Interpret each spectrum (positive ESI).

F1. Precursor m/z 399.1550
357.1443, 100 = C19H21N2O5+ (C2H2O lost)
149.0708, 71 = C8H9N2O+
209.0807, 55 = C11H13O4+
83.0492, 54 = C5H7O+
221.0807, 49 = C12H13O4+
121.0760, 43 = C7H9N2+
399.1555, 36 = C21H23N2O6+ (precursor)
163.0865, 35 = C9H11N2O+
153.0182, 29 = C7H5O4+
151.0865, 29 = C8H11N2O+
343.0927, 25 = C17H15N2O6+ (C4H8 lost)
249.0754, 24 = C13H13O5+
301.0816, 15 = C15H13N2O5+ (C6H10O lost)
109.0760, 14 = C6H9N2+
191.0815, 12 = C10H11N2O2+
317.1119, 10
193.0127, 9 = C9H5O5+
171.0287, 7 = C7H7O5+
165.0183, 6 = C8H5O4+
55.0547, 3
299.1029, 2
257.0922, 2
-> [M+H]+ of C21H22N2O6; a weak lead is CC(=O)Nc1cccc(NC(=O)COc2cc(O)c3c(c2)OC(C)(C)CC3=O)c1 or something close to it. Class: Benzopyrans. RT 365 s.
Chance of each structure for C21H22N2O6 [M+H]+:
- CC(=O)Nc1cccc(NC(=O)COc2cc(O)c3c(c2)OC(C)(C)CC3=O)c1: 0.35
- CC(=O)Nc1ccc(NC(=O)COc2cc(O)c3c(c2)OC(C)(C)CC3=O)cc1: 0.26
- not listed: 0.39

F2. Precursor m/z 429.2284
342.1599, 100 = C22H20N3O+ (C4H9NO lost)
429.2280, 56 = C26H29N4O2+ (precursor)
303.1125, 33 = C19H15N2O2+
275.1176, 29 = C18H15N2O+
314.1286, 21 = C20H16N3O+
257.1065, 5 = C18H13N2+
128.1068, 4
-> [M+H]+ of C26H28N4O2; best candidate, uncertain: Cc1ccc(-c2nc(C(=O)NCCCN3CCOCC3)cc3c2[nH]c2ccccc23)cc1. RT 351 s.
Chance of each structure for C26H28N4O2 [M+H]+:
- Cc1ccc(-c2nc(C(=O)NCCCN3CCOCC3)cc3c2[nH]c2ccccc23)cc1: 0.55
- Cc1ccccc1-c1nc(C(=O)NCCCN2CCOCC2)cc2c1[nH]c1ccccc12: 0.15
- not listed: 0.30

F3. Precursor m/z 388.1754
388.1751, 100 = C21H26NO6+ (precursor)
128.0704, 94 = C6H10NO2+
231.1013, 36 = C14H15O3+
142.0861, 31 = C7H12NO2+
82.0652, 30 = C5H8N+
130.0861, 21 = C6H12NO2+
170.0810, 19 = C8H12NO3+
112.0755, 13 = C6H10NO+
126.0912, 11 = C7H12NO+
259.0961, 10 = C15H15O4+
84.0808, 9 = C5H10N+ tetrahydropyridinium (piperidine type)
342.1695, 6 = C20H24NO4+ (CH2O2 lost)
203.1064, 6 = C13H15O2+
171.0888, 5
370.1647, 3
114.0549, 3
96.0807, 2
203.0697, 2
175.1115, 2
-> Likely CCCc1cc(=O)oc2cc(C)cc(OCC(=O)N3CCC(C(=O)O)CC3)c12 (C21H25NO6, [M+H]+). RT 353 s.
Chance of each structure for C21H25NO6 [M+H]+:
- CCCc1cc(=O)oc2cc(C)cc(OCC(=O)N3CCC(C(=O)O)CC3)c12: 0.78
- CCCc1cc(=O)oc2c(C)c(OCC(=O)N3CCC(C(=O)O)CC3)ccc12: 0.05
- not listed: 0.17

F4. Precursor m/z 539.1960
265.0970, 100
293.0917, 81
104.0528, 36 = C4H10NS+
116.0706, 28 = C5H10NO2+
56.0499, 10 = C3H6N+
439.2090, 9
70.0651, 7 = C4H8N+
146.0230, 3
61.0111, 3
327.0371, 2
357.7383, 2
406.8640, 2
53.0757, 2
-> [M+H]+ of C27H30N4O6S; a weak lead is CSCCC(NC(=O)C(Cc1ccccc1)n1c(=O)[nH]c2ccccc2c1=O)C(=O)N1CCCC1C(=O)O or something close to it. RT 364 s.
Chance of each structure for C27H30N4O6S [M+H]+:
- CSCCC(NC(=O)C(Cc1ccccc1)n1c(=O)[nH]c2ccccc2c1=O)C(=O)N1CCCC1C(=O)O: 0.49
- not listed: 0.51

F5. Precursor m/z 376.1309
211.0154, 100 = C10H8ClO3+
237.0312, 83 = C12H10ClO3+
56.0499, 59 = C3H6N+
167.1302, 56
95.0855, 43 = C7H11+
376.1304, 35 = C20H23ClNO4+ (precursor)
138.1275, 25 = C9H16N+
112.1120, 22 = C7H14N+
282.0518, 16 = C13H13ClNO4+ (C7H10 lost)
74.0601, 13 = C3H8NO+
94.0774, 12
86.0601, 11 = C4H8NO+
111.1040, 8
339.9346, 7
234.7908, 6
371.9315, 6
-> Likely formula C20H22ClNO4 ([M+H]+, ion C20H23ClNO4+). RT 356 s.

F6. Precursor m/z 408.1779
143.0854, 100 = C11H11+
362.1383, 95
187.0989, 61 = C12H13NO+•
408.1791, 16 = C22H27NNaO5+ (precursor)
159.1040, 13 = C11H13N+•
203.0335, 11 = C11H7O4+
175.0387, 11 = C10H7O3+
201.1144, 10 = C13H15NO+•
158.0962, 9 = C11H12N+
160.1120, 8 = C11H14N+
128.0620, 7
218.1170, 5 = C13H16NO2+
204.1017, 4 = C12H14NO2+
142.0779, 3
131.0854, 3
56.0498, 3
202.1222, 3
144.0805, 3
200.1065, 2
220.0598, 2
232.0603, 2
-> [M+Na]+ of C22H27NO5; probably Cc1c(C)c2ccc(OCC(=O)N3CCC4(O)CCCCC4C3)cc2oc1=O or a near isomer. This ion alone may not settle the call. RT 343 s.

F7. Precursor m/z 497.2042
211.0841, 100 = C11H12N2NaO+
497.2043, 86 = C28H30N2NaO5+ (precursor)
268.1179, 28 = C13H18NO5+
212.0919, 12 = C10H14NO4+
168.0417, 10 = C9H7NNaO+
267.1101, 8 = C14H16N2NaO2+
213.0995, 5 = C11H14N2NaO+
300.1080, 3
240.0865, 3
269.1254, 3
229.0942, 2
-> Likely Cc1c(OC(C)C(=O)N2CC3CC(C2)c2cccc(=O)n2C3)ccc2c3c(c(=O)oc12)CCCC3 (C28H30N2O5, [M+Na]+). RT 361 s.
Chance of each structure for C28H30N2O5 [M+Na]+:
- Cc1c(OC(C)C(=O)N2CC3CC(C2)c2cccc(=O)n2C3)ccc2c3c(c(=O)oc12)CCCC3: 0.73
- not listed: 0.27

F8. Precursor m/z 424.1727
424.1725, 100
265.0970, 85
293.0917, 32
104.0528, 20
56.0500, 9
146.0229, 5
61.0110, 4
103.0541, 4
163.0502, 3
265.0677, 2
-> Composition C22H27NNaO6+; not identified further. This ion alone may not settle the call. RT 363 s.

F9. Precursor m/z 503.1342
211.0840, 100
503.1339, 88 = C26H25ClN2NaO5+ (precursor)
268.1178, 15 = C13H18NO5+
212.0918, 14 = C10H14NO4+
168.0416, 9
213.0997, 7
267.1099, 6
240.0849, 3
229.0944, 2
-> Likely CC(Oc1cc2oc(=O)c3c(c2cc1Cl)CCC3)C(=O)N1CC2CC(C1)c1cccc(=O)n1C2 (C26H25ClN2O5, [M+Na]+). RT 368 s.
Chance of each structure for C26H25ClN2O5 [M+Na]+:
- CC(Oc1cc2oc(=O)c3c(c2cc1Cl)CCC3)C(=O)N1CC2CC(C1)c1cccc(=O)n1C2: 0.84
- not listed: 0.16

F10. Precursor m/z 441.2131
284.1392, 100 = C16H18N3O2+
312.1341, 88 = C17H18N3O3+
441.2120, 11 = C23H29N4O5+ (precursor)
174.0911, 7 = C11H12NO+
340.1290, 7 = C18H18N3O4+
85.0649, 5 = C5H9O+
241.0969, 4 = C14H13N2O2+
243.1130, 2
215.1183, 2
-> [M+H]+ of C23H28N4O5; probably COc1ccc2[nH]c3c(c2c1)CCN1C(=O)N(C(C)C(=O)NCC2CCCO2)C(=O)C31C or a near isomer. RT 350 s.
Chance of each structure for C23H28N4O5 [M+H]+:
- COc1ccc2[nH]c3c(c2c1)CCN1C(=O)N(C(C)C(=O)NCC2CCCO2)C(=O)C31C: 0.79
- not listed: 0.21

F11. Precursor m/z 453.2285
132.0807, 100 = C9H10N+
187.0865, 70 = C11H11N2O+
159.0917, 21 = C10H11N2+
346.1548, 12 = C21H20N3O2+
318.1602, 11 = C20H20N3O+
130.0651, 8 = C9H8N+
294.1603, 4
277.1343, 3
-> [M+H]+ of C28H28N4O2; a weak lead is Cc1ccc(NC(=O)C(Cc2c[nH]c3ccccc23)NC(=O)C2Cc3ccccc3CN2)cc1 or something close to it. Class: Carboxylic acids and derivatives. RT 358 s.
Chance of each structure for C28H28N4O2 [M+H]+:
- Cc1ccc(NC(=O)C(Cc2c[nH]c3ccccc23)NC(=O)C2Cc3ccccc3CN2)cc1: 0.32
- Cc1cccc(NC(=O)C(Cc2c[nH]c3ccccc23)NC(=O)C2Cc3ccccc3CN2)c1: 0.08
- not listed: 0.60

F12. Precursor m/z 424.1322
265.0970, 100 = C16H13N2O2+
293.0917, 39 = C17H13N2O3+
104.0529, 27 = C4H10NS+
121.0646, 17 = C8H9O+
56.0499, 12 = C3H6N+
146.0236, 7
163.0500, 5 = C8H7N2O2+
61.0110, 5 = C2H5S+
103.0541, 4
149.0705, 3
223.0393, 3
275.0841, 2
241.0491, 2
188.2418, 2
-> Best ion formula, uncertain: C22H22N3O4S+. RT 367 s.
Chance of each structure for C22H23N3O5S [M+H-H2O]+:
- CSCCC(NC(=O)C(Cc1ccccc1)n1c(O)nc2ccccc2c1=O)C(=O)O: 0.15
- not listed: 0.85

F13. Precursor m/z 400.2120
138.1276, 100 = C9H16N+
193.1460, 56 = C12H19NO+•
382.2009, 39 = C23H28NO4+ (H2O lost)
137.1199, 28
217.0860, 23 = C13H13O3+
164.1433, 14 = C11H18N+
121.1012, 12 = C9H13+
262.1065, 7 = C14H16NO4+
136.1119, 7 = C9H14N+
192.1375, 6 = C12H18NO+
93.0698, 4
56.0499, 3
165.1505, 3
354.2051, 3
189.0914, 3
154.1225, 3
400.2108, 2 = C23H30NO5+ (precursor)
211.1568, 2
-> [M+H]+ of C23H29NO5; a weak lead is Cc1c(C)c2ccc(OC(C)C(=O)N3CCC4(O)CCCCC4C3)cc2oc1=O or something close to it. Class: Coumarins and derivatives. RT 350 s.
Chance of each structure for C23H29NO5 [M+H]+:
- Cc1c(C)c2ccc(OC(C)C(=O)N3CCC4(O)CCCCC4C3)cc2oc1=O: 0.20
- Cc1cc(=O)oc2c(C)c(OC(C)C(=O)N3CCC4(O)CCCCC4C3)ccc12: 0.13
- CCc1cc(=O)oc2cc(OC(C)C(=O)N3CCC4(O)CCCCC4C3)ccc12: 0.12
- not listed: 0.55

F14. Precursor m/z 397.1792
130.0861, 100 = C6H12NO2+
155.0159, 70 = C7H7O2S+
240.1051, 64 = C12H18NO2S+
112.0756, 35 = C6H10NO+
184.0425, 20 = C8H10NO2S+
397.1788, 15 = C19H29N2O5S+ (precursor)
109.0647, 13 = C7H9O+
119.0602, 10 = C7H7N2+
91.0540, 6 = C7H7+
351.1722, 6
84.0807, 5 = C5H10N+
139.0212, 3
198.0579, 2
65.0389, 2
-> [M+H]+ of C19H28N2O5S; probably Cc1ccc(S(=O)(=O)NC(CC(C)C)C(=O)N2CCC(C(=O)O)CC2)cc1 or a near isomer. Class: Carboxylic acids and derivatives. RT 352 s.
Chance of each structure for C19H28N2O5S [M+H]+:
- Cc1ccc(S(=O)(=O)NC(CC(C)C)C(=O)N2CCC(C(=O)O)CC2)cc1: 0.73
- not listed: 0.27

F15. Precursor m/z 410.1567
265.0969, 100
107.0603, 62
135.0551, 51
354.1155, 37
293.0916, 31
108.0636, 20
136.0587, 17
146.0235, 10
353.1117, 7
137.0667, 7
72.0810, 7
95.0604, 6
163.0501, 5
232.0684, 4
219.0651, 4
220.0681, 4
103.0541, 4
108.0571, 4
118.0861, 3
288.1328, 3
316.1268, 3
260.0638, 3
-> Composition C21H25NNaO6+; not identified further. This ion alone may not settle the call. RT 352 s.

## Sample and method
Acquired on: Q Exactive
Preparation in this study: Natural product library mixture, with and without UV exposure, analysed by LC-MS on a Q Exactive.
This injection: treatment: no UV (control); material: natural products mixture
Project: NIH Natural products mixture exposed to UV light
